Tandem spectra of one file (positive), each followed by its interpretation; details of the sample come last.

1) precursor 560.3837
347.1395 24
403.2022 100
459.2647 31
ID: Candidate ion formulas, none certain: C33H55NO4P+ (91% of fragment height). The first would be C33H54NO4P as [M+H]+. Assuming C33H55NO4P+: fragment formulas: 459.2647 C27H40O4P+, 403.2022 C23H32O4P+, 347.1395 C19H24O4P+. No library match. Retention time: 32.8 min.

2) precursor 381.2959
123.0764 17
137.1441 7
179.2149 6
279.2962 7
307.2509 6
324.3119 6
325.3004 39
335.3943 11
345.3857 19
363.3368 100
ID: Tentative composition C21H42NaO4+. This scan alone may not settle the call. Retention time: 31.5 min.

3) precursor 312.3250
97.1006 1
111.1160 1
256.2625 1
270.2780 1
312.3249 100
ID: Likely formula C20H41NO ([M+H]+, ion C20H42NO+). Retention time: 32.3 min.
Ranked candidates for C20H41NO [M+H]+: Icosanamide, CCCCCCCCCCCCCCCCCCCC(N)=O, p=0.05 | 20-aminoicos-11-en-1-ol, NCCCCCCCCC=CCCCCCCCCCCO, p=0.03 | something else, p=0.92
Peaks: 312.3249: C20H42NO+ (precursor) | 270.2780: C17H36NO+ | 256.2625: C16H34NO+ | 111.1160: C8H15+ | 97.1006: C7H13+

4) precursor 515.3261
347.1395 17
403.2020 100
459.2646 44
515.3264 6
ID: Likely formula C31H47O4P ([M+H]+, ion C31H48O4P+). Retention time: 31.3 min.
Peaks: 515.3264: C31H48O4P+ (precursor) | 459.2646: C27H40O4P+ | 403.2020: C23H32O4P+ | 347.1395: C19H24O4P+

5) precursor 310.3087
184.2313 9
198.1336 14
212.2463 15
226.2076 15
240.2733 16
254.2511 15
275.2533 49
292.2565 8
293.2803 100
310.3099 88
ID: Tentative composition C20H40NO+. This scan alone may not settle the call. Retention time: 31.6 min.

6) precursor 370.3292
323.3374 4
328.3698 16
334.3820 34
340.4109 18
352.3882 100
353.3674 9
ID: Tentative composition C22H44NO3+. This scan alone may not settle the call. Some main peaks are unassigned, so the spectrum may be mixed. Retention time: 31.9 min.

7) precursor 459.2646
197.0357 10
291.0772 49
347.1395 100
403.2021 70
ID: Tentative composition C27H40O4P+. Retention time: 31.9 min.
Peaks: 403.2021: C23H32O4P+ | 347.1395: C19H24O4P+ | 291.0772: C15H16O4P+ | 197.0357: C9H10O3P+

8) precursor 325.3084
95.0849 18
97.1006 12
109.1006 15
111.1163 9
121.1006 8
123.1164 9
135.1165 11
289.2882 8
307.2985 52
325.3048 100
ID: Likely formula C21H40O2 ([M+H]+, ion C21H41O2+). Likely class: Fatty Acyls. Retention time: 33.0 min.
Peaks: 307.2985: C21H39O+ | 289.2882: C21H37+ | 135.1165: C10H15+ | 123.1164: C9H15+ | 121.1006: C9H13+ | 111.1163: C8H15+ | 109.1006: C8H13+ | 97.1006: C7H13+ | 95.0849: C7H11+

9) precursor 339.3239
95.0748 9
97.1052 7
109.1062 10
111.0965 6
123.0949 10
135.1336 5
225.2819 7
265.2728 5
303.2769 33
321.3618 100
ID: Ion formula C22H43O2+; adduct and structure open. This scan alone may not settle the call. Some main peaks are unassigned, so the spectrum may be mixed. Retention time: 32.3 min.

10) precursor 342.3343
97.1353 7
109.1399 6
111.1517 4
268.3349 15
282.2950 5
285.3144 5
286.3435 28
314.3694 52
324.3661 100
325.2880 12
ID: Tentative composition C21H44NO2+. This scan alone may not settle the call. Retention time: 31.2 min.

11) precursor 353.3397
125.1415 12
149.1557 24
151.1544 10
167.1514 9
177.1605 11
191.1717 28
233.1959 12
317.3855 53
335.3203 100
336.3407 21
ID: Ion formula C23H45O2+; adduct and structure open. This scan alone may not settle the call. Some main peaks are unassigned, so the spectrum may be mixed. Retention time: 33.1 min.

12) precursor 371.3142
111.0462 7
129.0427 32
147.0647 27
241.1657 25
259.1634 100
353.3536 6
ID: Ion formula C22H43O4+; adduct and structure open. This scan alone may not settle the call. Some main peaks are unassigned, so the spectrum may be mixed. Retention time: 31.7 min.

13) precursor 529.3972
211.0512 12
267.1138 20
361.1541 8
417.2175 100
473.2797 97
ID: Tentative composition C32H53N2O4+. Another ion of the same compound would help confirm this. Some main peaks are unassigned, so the spectrum may be mixed. Retention time: 31.8 min.

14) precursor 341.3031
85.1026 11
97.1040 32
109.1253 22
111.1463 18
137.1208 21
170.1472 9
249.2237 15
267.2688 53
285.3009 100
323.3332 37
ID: Ion formula C21H41O3+; adduct and structure open. This scan alone may not settle the call. Retention time: 31.3 min.

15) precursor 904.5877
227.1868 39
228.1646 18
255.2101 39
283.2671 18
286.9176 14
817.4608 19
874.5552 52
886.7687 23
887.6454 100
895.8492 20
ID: Tentative composition C47H87NO13P+. Some main peaks are unassigned, so the spectrum may be mixed. Retention time: 32.1 min.

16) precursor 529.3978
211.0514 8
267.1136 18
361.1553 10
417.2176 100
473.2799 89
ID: Tentative composition C32H53N2O4+. Another ion of the same compound would help confirm this. Some main peaks are unassigned, so the spectrum may be mixed. Retention time: 32.8 min.

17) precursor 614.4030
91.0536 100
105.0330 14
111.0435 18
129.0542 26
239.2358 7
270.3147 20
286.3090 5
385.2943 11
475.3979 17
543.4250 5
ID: Candidate ion formulas, none certain: C36H56NO7+ (96% of fragment height). Assuming C36H56NO7+: assigned ions: 385.2943 C22H41O5+, 286.3090 C18H40NO+, 270.3147 C18H40N+, 239.2358 C16H31O+, 129.0542 C6H9O3+, 111.0435 C6H7O2+, 105.0330 C7H5O+, 91.0536 C7H7+. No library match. Retention time: 32.9 min.

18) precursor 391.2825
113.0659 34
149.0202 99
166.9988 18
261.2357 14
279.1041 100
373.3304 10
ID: Tentative composition C24H39O4+. Some main peaks are unassigned, so the spectrum may be mixed. Retention time: 32.6 min.

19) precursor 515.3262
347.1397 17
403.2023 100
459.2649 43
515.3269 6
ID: Likely formula C31H47O4P ([M+H]+, ion C31H48O4P+). Retention time: 32.3 min.
Peaks: 515.3269: C31H48O4P+ (precursor) | 459.2649: C27H40O4P+ | 403.2023: C23H32O4P+ | 347.1397: C19H24O4P+

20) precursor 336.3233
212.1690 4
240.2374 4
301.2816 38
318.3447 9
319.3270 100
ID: Ion formula C22H42NO+; adduct and structure open. This scan alone may not settle the call. Some main peaks are unassigned, so the spectrum may be mixed. Retention time: 32.6 min.

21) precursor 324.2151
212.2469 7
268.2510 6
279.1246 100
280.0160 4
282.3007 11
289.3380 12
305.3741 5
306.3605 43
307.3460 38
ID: Tentative composition C18H30NO4+. Some main peaks are unassigned, so the spectrum may be mixed. Retention time: 31.5 min.

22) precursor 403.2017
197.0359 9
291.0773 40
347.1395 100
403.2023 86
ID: Tentative composition C23H32O4P+. Retention time: 32.7 min.
Ranked candidates for C23H31O4P [M+H]+: Cc1cc2c(c(C(C)(C)C)c1)OP(=O)(O)Oc1c(cc(C)cc1C(C)(C)C)C2, p=0.24 | something else, p=0.76
Peaks: 403.2023: C23H32O4P+ (precursor) | 347.1395: C19H24O4P+ | 291.0773: C15H16O4P+ | 197.0359: C9H10O3P+

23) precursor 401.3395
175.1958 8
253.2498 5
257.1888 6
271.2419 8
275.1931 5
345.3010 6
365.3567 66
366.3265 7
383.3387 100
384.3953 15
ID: Tentative composition C27H45O2+. Some main peaks are unassigned, so the spectrum may be mixed. Retention time: 32.2 min.

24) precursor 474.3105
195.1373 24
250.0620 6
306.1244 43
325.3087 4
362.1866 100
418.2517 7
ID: Candidate ion formulas, none certain: C28H45NO3P+ (87% of fragment height). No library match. Retention time: 31.0 min.

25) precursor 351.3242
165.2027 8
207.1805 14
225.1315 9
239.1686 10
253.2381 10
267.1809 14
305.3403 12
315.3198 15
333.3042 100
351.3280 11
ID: Ion formula C23H43O2+; adduct and structure open. This scan alone may not settle the call. Some main peaks are unassigned, so the spectrum may be mixed. Retention time: 32.4 min.

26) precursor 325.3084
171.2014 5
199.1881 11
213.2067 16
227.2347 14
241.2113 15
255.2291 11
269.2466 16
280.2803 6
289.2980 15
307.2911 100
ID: Tentative composition C21H41O2+. This scan alone may not settle the call. Some main peaks are unassigned, so the spectrum may be mixed. Retention time: 31.4 min.

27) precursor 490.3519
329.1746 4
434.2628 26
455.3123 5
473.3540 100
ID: Tentative composition C29H48NO5+. This scan alone may not settle the call. Retention time: 32.8 min.

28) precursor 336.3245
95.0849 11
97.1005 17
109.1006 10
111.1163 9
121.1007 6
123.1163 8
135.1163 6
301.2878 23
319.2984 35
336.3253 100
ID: Tentatively the lipid FA 22:2 amide (C22H41NO, [M+H]+). Retention time: 31.1 min.
Peaks: 336.3253: C22H42NO+ (precursor) | 319.2984: C22H39O+ | 301.2878: C22H37+ | 135.1163: C10H15+ | 123.1163: C9H15+ | 121.1007: C9H13+ | 111.1163: C8H15+ | 109.1006: C8H13+ | 97.1005: C7H13+ | 95.0849: C7H11+

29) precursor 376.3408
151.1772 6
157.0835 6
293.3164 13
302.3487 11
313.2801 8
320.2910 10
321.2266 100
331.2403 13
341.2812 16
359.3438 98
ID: Tentative composition C21H46NO4+. This scan alone may not settle the call. Retention time: 31.7 min.

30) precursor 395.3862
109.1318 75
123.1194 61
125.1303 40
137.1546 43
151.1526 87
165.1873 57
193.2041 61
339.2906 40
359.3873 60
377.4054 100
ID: Tentative composition C26H51O2+. This scan alone may not settle the call. Some main peaks are unassigned, so the spectrum may be mixed. Retention time: 31.2 min.

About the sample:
Organism or sample type: Homo sapiens
Mass spectrometer: LTQ Orbitrap Velos
Time: 0 h
Extract: MPLEx chloroform phase (lipids)
Material: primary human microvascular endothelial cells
Treatment: icMERS-CoV infection
Method: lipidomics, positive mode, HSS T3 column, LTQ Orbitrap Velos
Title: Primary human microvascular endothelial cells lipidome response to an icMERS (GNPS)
